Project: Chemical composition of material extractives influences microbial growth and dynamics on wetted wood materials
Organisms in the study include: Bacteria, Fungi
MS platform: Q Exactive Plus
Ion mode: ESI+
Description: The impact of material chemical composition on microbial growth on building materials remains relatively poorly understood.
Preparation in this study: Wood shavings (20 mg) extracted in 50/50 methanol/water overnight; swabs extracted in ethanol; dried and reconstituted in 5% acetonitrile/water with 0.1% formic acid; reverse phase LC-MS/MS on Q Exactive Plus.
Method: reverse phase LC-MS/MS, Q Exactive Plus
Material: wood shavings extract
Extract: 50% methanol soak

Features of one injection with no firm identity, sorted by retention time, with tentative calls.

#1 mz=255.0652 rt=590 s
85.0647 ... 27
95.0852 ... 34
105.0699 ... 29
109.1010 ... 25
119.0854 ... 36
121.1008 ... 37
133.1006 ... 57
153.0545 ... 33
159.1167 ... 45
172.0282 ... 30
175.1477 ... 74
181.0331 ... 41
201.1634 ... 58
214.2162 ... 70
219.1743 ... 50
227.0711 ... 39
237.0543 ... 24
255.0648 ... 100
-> Ion formula C15H11O4+; adduct and structure open. This scan alone may not settle the call. Some main peaks are unassigned, so the spectrum may be mixed.

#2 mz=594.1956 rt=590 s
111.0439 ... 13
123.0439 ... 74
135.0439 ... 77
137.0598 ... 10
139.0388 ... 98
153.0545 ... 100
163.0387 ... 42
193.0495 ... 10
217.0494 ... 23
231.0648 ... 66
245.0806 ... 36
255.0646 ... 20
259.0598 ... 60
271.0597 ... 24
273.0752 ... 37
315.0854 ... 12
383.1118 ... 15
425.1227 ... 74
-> [M+NH4]+ of C31H28O11; a weak lead is COc1ccc(C2Oc3c(c(O)cc(O)c3C3c4ccc(O)cc4OC(c4ccc(O)c(O)c4)C3O)CC2O)cc1O or something close to it.
Assigned peaks: m/z 111.0439 C6H7O2+ | m/z 123.0439 C7H7O2+ | m/z 135.0439 C8H7O2+ | m/z 137.0598 C8H9O2+ | m/z 139.0388 C7H7O3+ | m/z 153.0545 C8H9O3+ | m/z 163.0387 C9H7O3+ | m/z 193.0495 C10H9O4+ | m/z 217.0494 C12H9O4+ | m/z 231.0648 C13H11O4+ | m/z 245.0806 C14H13O4+ | m/z 255.0646 C15H11O4+ | m/z 259.0598 C14H11O5+ | m/z 271.0597 C15H11O5+ | m/z 273.0752 C15H13O5+ | m/z 315.0854 C17H15O6+ | m/z 383.1118 C21H19O7+ | m/z 425.1227 C23H21O8+

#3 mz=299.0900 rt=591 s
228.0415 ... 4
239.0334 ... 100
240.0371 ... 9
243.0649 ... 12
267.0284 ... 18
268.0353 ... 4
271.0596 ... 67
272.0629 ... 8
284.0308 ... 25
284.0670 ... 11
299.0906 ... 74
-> Neutral losses: C2H4 to 271.0596. Tentative formulas, best first: C17H15O5+ (score 0.35, explains 70%).
